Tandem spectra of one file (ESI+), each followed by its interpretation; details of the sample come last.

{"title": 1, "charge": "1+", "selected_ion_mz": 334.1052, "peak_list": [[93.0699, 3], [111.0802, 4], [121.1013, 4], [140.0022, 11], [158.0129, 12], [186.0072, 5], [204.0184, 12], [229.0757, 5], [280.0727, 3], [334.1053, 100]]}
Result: Ion formula probably C15H21KNO5+. Another ion of the same compound would help confirm this. It comes off at 5.7 min.
Peaks: m/z 334.1053 C15H21KNO5+ precursor; m/z 204.0184 C9H9KO3+•; m/z 186.0072 C9H7KO2+•; m/z 158.0129 C8H7KO+•; m/z 140.0022 C8H5K+•; m/z 111.0802 C7H11O+; m/z 93.0699 C7H9+

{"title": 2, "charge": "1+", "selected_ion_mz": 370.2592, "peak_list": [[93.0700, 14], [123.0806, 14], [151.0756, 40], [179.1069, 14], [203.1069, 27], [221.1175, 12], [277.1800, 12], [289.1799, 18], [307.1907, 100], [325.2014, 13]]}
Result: Ion C20H36NO5+, likely [M+NH4]+ of C20H32O5; structure open. It comes off at 5.7 min.
Peaks: m/z 325.2014 C18H29O5+ loss of C2H7N; m/z 307.1907 C18H27O4+ loss of C2H9NO; m/z 289.1799 C18H25O3+ loss of C2H11NO2; m/z 277.1800 C17H25O3+ loss of C3H11NO2; m/z 203.1069 C13H15O2+; m/z 179.1069 C11H15O2+; m/z 151.0756 C9H11O2+; m/z 123.0806 C8H11O+; m/z 93.0700 C7H9+

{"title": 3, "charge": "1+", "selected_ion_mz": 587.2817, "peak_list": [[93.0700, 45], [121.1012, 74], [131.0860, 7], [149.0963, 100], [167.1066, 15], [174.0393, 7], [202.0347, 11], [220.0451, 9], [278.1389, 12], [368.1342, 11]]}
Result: Ion formula probably C27H43N2O12+. Another ion of the same compound would help confirm this. It comes off at 5.7 min.
Peaks: m/z 368.1342 C17H22NO8+; m/z 278.1389 C15H20NO4+; m/z 220.0451 C7H10NO7+; m/z 202.0347 C7H8NO6+; m/z 174.0393 C6H8NO5+; m/z 167.1066 C10H15O2+; m/z 149.0963 C10H13O+; m/z 131.0860 C10H11+; m/z 93.0700 C7H9+

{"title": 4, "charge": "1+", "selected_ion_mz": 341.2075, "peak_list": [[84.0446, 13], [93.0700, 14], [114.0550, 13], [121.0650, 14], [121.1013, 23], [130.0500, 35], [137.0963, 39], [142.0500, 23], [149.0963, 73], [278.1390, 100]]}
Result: Ion C17H29N2O5+, likely [M+NH4]+ of C17H25NO5; structure open. It comes off at 5.8 min.
Peaks: m/z 278.1390 C15H20NO4+ loss of C2H9NO; m/z 149.0963 C10H13O+; m/z 142.0500 C6H8NO3+; m/z 130.0500 C5H8NO3+; m/z 121.0650 C8H9O+; m/z 114.0550 C5H8NO2+; m/z 93.0700 C7H9+; m/z 84.0446 C4H6NO+

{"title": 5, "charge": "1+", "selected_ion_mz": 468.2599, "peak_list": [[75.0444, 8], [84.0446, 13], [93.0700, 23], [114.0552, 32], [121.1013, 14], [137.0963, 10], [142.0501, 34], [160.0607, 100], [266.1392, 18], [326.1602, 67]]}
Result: Tentative formulas, best first: C24H38NO8+ (100% of fragment height). If C24H38NO8+: peaks explained: 326.1602 C16H24NO6+, 266.1392 C14H20NO4+, 160.0607 C6H10NO4+, 93.0700 C7H9+, 75.0444 C3H7O2+. It comes off at 5.8 min.

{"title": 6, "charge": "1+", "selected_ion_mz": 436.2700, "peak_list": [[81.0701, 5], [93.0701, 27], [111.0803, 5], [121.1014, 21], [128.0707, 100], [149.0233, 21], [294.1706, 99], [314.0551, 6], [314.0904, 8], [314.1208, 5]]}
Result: Tentative formulas, best first: C24H38NO6+ (78% of fragment height). If C24H38NO6+: assigned ions: 294.1706 C16H24NO4+, 149.0233 C8H5O3+, 111.0803 C7H11O+, 93.0701 C7H9+, 81.0701 C6H9+. It comes off at 5.8 min.

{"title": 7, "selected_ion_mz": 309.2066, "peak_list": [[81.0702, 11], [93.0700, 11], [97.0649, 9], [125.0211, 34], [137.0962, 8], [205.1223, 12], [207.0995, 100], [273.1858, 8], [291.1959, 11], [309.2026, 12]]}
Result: Composition C18H29O4+; not identified further. A better scan would help confirm this. It comes off at 5.9 min.

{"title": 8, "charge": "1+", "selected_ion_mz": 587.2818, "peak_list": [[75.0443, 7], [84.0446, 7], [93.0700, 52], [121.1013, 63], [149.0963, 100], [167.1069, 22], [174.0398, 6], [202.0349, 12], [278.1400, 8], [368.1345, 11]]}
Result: Low-mass fragments fit 174.0398 C6H8NO5+, 167.1069 C10H15O2+, 149.0963 C10H13O+, 93.0700 C7H9+, 84.0446 C4H6NO+, 75.0443 C3H7O2+. Tentative formulas, best first: C27H43N2O12+ (93% of fragment height). It comes off at 5.9 min.

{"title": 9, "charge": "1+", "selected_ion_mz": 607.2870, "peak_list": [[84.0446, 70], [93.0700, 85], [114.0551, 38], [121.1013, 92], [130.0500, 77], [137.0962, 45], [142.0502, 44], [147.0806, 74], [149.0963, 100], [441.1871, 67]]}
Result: Tentative formulas, best first: C30H43N2O11+ (100% of fragment height). Top candidate: [M+H]+ of C30H42N2O11. If C30H43N2O11+: fragments: 441.1871 C20H29N2O9+, 149.0963 C10H13O+, 147.0806 C10H11O+, 142.0502 C6H8NO3+, 130.0500 C5H8NO3+, 114.0551 C5H8NO2+, 93.0700 C7H9+, 84.0446 C4H6NO+. It comes off at 6.1 min.

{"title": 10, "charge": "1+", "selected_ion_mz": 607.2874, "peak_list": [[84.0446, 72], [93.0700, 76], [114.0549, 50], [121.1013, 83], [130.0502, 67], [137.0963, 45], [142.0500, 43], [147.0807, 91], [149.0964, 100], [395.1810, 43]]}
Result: Tentative formulas, best first: C30H43N2O11+ (92% of fragment height); C31H47N2O6S2+ (96% of fragment height). If C30H43N2O11+: peaks explained: 395.1810 C19H27N2O7+, 149.0964 C10H13O+, 147.0807 C10H11O+, 142.0500 C6H8NO3+, 130.0502 C5H8NO3+, 114.0549 C5H8NO2+, 93.0700 C7H9+, 84.0446 C4H6NO+. It comes off at 6.2 min.

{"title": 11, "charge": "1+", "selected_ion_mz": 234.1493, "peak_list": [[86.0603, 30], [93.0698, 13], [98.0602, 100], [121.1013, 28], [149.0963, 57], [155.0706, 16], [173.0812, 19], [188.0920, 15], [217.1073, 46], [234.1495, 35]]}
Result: Ion formula probably C14H20NO2+. It comes off at 6.4 min.
Peaks: m/z 234.1495 C14H20NO2+ precursor; m/z 149.0963 C10H13O+ loss of C4H7NO; m/z 98.0602 C5H8NO+; m/z 93.0698 C7H9+; m/z 86.0603 C4H8NO+

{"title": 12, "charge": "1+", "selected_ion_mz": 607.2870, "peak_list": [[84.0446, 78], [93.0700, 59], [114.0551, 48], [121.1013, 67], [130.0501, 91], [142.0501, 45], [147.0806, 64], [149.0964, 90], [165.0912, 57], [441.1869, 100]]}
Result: Tentative formulas, best first: C30H43N2O11+ (100% of fragment height). If C30H43N2O11+: peaks explained: 441.1869 C20H29N2O9+, 165.0912 C10H13O2+, 149.0964 C10H13O+, 147.0806 C10H11O+, 142.0501 C6H8NO3+, 130.0501 C5H8NO3+, 114.0551 C5H8NO2+, 93.0700 C7H9+, 84.0446 C4H6NO+. It comes off at 6.5 min.

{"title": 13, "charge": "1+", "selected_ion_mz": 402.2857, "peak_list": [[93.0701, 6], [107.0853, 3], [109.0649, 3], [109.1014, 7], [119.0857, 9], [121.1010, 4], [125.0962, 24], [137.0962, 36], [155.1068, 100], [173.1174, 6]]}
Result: Ion C21H40NO6+, likely [M+NH4]+ of C21H36O6; structure open. It comes off at 6.5 min.
Peaks: m/z 173.1174 C9H17O3+; m/z 155.1068 C9H15O2+; m/z 125.0962 C8H13O+; m/z 119.0857 C9H11+; m/z 109.1014 C8H13+; m/z 93.0701 C7H9+

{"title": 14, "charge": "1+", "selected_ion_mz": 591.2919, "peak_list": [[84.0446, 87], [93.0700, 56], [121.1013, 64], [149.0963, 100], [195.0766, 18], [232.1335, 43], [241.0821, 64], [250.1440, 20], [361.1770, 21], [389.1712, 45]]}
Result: Ion formula probably C30H43N2O10+. It comes off at 6.6 min.
Peaks: m/z 389.1712 C20H25N2O6+; m/z 361.1770 C19H25N2O5+; m/z 250.1440 C14H20NO3+; m/z 241.0821 C10H13N2O5+; m/z 232.1335 C14H18NO2+; m/z 195.0766 C9H11N2O3+; m/z 149.0963 C10H13O+; m/z 93.0700 C7H9+; m/z 84.0446 C4H6NO+

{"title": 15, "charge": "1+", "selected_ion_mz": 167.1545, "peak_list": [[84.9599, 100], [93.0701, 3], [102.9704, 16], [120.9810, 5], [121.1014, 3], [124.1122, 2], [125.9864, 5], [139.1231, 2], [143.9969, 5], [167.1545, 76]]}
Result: Ion formula probably C10H19N2+. This spectrum alone may not be enough to confirm it. Some main peaks are unassigned, so the spectrum may be mixed. It comes off at 6.7 min.

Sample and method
Instrument: Q Exactive
Material: 7'-COOH-L-NGG
Method: Q Exactive
Run type: standard
Project: 220420 PcuspJA EnvMetabOrbi
